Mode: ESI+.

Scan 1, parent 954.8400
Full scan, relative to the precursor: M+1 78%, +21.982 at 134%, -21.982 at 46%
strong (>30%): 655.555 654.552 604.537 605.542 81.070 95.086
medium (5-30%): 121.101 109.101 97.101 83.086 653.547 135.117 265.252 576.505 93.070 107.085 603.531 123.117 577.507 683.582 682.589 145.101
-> Ion formula probably C61H110NO6+. What was isolated is the M+2 isotope of that ion. It comes off at 1042 s. Energy setting: 25.

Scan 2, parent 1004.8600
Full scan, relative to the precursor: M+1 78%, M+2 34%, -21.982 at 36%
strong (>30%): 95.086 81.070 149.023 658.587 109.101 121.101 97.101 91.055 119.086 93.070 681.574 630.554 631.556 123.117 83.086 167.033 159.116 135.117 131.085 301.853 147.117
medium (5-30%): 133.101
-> Fragments: 149.023 C8H5O3+, 121.101 C9H13+, 109.101 C8H13+, 97.101 C7H13+, 95.086 C7H11+, 81.070 C6H9+. Ion formula probably C65H114NO6+. It comes off at 1042 s. Energy setting: 25.

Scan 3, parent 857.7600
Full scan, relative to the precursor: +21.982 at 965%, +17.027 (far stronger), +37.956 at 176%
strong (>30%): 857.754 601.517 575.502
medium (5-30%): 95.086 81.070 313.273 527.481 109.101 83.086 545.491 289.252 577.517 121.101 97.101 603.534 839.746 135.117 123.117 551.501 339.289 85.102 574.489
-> By mass alone: 109.101 C8H13+, 95.086 C7H11+, 81.070 C6H9+. It comes off at 1043 s. Energy setting: 25.

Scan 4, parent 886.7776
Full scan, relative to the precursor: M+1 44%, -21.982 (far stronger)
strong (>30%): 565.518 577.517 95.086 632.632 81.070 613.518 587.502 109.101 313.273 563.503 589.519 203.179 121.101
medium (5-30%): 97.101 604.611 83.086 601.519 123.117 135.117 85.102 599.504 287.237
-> By mass alone: 109.101 C8H13+, 95.086 C7H11+, 81.070 C6H9+. It comes off at 1045 s. Energy setting: 25.

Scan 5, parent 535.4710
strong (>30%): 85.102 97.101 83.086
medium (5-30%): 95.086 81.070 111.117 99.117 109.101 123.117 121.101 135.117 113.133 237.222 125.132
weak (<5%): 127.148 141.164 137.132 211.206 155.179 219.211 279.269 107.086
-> Ranked ion formulas (unconfirmed): C34H63O4+, score 0.93. Under C34H63O4+: fragment formulas: 111.117 C8H15+, 97.101 C7H13+, 95.086 C7H11+, 85.102 C6H13+, 83.086 C6H11+, 81.070 C6H9+. The spectrum may be mixed. It comes off at 1045 s. Energy setting: 25.

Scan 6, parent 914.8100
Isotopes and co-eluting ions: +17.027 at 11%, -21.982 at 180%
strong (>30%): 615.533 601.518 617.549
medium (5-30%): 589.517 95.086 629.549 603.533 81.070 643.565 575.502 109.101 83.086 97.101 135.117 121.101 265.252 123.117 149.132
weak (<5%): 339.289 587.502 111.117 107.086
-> By mass alone: 109.101 C8H13+, 95.086 C7H11+, 81.070 C6H9+. It comes off at 1046 s. Energy setting: 25.

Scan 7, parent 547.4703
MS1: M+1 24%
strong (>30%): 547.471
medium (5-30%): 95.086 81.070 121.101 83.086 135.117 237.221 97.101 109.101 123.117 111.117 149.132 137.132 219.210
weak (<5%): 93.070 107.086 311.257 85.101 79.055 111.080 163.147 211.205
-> Ion formula probably C35H63O4+. It comes off at 1046 s. Energy setting: 25.

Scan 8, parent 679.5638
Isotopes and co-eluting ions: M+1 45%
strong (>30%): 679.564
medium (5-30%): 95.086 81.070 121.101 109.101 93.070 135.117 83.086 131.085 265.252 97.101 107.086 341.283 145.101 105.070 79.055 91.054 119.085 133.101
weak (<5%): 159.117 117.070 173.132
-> Peaks explained: 121.101 C9H13+, 95.086 C7H11+, 81.070 C6H9+. C45H75O4+; most likely C45H76O5 as [M+H-H2O]+. No structure assigned. It comes off at 1048 s. Energy setting: 25.

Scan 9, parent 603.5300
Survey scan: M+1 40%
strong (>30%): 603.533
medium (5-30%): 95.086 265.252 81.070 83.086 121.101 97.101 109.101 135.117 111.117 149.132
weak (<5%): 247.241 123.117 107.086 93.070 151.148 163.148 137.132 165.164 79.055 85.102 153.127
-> By mass alone: 95.086 C7H11+, 83.086 C6H11+, 81.070 C6H9+. Ranked ion formulas (unconfirmed): C34H71N2O6+, score 0.44. It comes off at 1048 s. Energy setting: 25.

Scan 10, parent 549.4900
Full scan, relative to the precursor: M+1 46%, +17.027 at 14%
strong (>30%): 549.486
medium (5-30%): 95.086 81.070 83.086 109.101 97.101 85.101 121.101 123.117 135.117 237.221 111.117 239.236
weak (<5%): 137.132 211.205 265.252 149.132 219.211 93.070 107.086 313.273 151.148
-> By mass alone: 95.086 C7H11+, 83.086 C6H11+, 81.070 C6H9+. It comes off at 1048 s. Energy setting: 25.

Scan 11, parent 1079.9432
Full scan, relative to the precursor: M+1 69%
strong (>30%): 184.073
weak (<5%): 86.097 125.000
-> Ion formula probably C65H128N2O7P+. It comes off at 1050 s. Energy setting: 25.

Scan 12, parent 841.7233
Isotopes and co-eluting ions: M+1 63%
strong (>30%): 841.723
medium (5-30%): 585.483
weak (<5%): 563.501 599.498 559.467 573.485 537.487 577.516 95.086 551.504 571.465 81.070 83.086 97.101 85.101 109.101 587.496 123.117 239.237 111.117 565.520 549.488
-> Fragment formulas: 577.516 C35H70NaO4+, 573.485 C35H66NaO4+, 563.501 C34H68NaO4+, 551.504 C35H67O4+, 95.086 C7H11+, 81.070 C6H9+. Composition C52H98NaO6+; not identified further. It comes off at 1050 s. Energy setting: 25.

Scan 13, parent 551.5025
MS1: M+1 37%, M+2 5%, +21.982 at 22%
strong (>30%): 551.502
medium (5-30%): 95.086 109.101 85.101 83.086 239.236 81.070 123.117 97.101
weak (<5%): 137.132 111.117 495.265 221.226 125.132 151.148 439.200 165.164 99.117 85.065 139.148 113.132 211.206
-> Fragments: 109.101 C8H13+, 95.086 C7H11+. Ion formula probably C35H67O4+. It comes off at 1050 s. Energy setting: 25.

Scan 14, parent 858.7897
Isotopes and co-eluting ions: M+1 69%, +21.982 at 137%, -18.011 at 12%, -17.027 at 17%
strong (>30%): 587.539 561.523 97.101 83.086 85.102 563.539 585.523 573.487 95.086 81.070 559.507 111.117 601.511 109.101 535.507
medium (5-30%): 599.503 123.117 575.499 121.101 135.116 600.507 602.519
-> Fragment formulas: 587.539 C39H71O3+, 561.523 C37H69O3+, 97.101 C7H13+. Ion formula probably C55H104NO5+. It comes off at 1050 s. Energy setting: 25.

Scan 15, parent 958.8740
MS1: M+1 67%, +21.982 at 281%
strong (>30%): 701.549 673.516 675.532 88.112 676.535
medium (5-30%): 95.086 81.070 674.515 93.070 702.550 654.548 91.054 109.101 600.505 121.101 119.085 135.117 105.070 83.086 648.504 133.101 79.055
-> Ion formula probably C61H116NO6+. It comes off at 1052 s. Energy setting: 25.

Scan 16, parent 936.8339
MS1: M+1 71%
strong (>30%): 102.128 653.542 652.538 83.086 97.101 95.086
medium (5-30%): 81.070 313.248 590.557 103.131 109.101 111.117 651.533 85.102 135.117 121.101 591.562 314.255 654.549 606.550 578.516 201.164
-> Ion formula probably C61H110NO5+. A better scan would help confirm this. It comes off at 1053 s. Energy setting: 25.

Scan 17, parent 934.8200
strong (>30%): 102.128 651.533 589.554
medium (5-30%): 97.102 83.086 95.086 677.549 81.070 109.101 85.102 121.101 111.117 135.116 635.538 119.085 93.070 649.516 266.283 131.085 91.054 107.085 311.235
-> Composition C61H108NO5+; not identified further. A better scan would help confirm this. It comes off at 1053 s. Energy setting: 25.

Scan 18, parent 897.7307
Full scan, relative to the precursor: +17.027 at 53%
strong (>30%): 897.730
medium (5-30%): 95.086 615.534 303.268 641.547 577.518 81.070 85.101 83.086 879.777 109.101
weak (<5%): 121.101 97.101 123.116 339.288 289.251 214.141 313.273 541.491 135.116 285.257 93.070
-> Ion formula probably C55H102KO6+. It comes off at 1053 s. Energy setting: 25.

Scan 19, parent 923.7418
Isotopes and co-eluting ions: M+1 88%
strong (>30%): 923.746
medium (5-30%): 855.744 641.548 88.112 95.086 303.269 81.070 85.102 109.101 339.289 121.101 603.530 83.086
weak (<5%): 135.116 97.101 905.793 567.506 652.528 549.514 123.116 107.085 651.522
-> Ion formula probably C57H104KO6+. It comes off at 1053 s. Energy setting: 25.

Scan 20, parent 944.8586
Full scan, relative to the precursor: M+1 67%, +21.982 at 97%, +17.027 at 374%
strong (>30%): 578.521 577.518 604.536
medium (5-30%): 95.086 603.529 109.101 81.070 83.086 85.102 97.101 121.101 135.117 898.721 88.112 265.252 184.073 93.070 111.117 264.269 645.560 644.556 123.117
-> Ion formula probably C60H114NO6+. A better scan would help confirm this. It comes off at 1053 s. Energy setting: 25.

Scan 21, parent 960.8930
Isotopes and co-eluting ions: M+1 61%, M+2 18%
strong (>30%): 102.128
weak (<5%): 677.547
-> Ion formula probably C61H118NO6+. It comes off at 1053 s. Energy setting: 25.

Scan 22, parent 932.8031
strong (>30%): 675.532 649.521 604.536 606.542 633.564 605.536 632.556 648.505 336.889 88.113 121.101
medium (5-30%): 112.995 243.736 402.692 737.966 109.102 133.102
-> Ion formula probably C59H107NNaO5+. Another ion of the same compound would help confirm this. It comes off at 1054 s. Energy setting: 25.

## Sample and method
Source: Homo sapiens
MS platform: ABI Sciex 6600 TripleTOF
Genotype: wild type
Strain: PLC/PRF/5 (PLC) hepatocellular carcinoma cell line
Material: Cultured cells
Run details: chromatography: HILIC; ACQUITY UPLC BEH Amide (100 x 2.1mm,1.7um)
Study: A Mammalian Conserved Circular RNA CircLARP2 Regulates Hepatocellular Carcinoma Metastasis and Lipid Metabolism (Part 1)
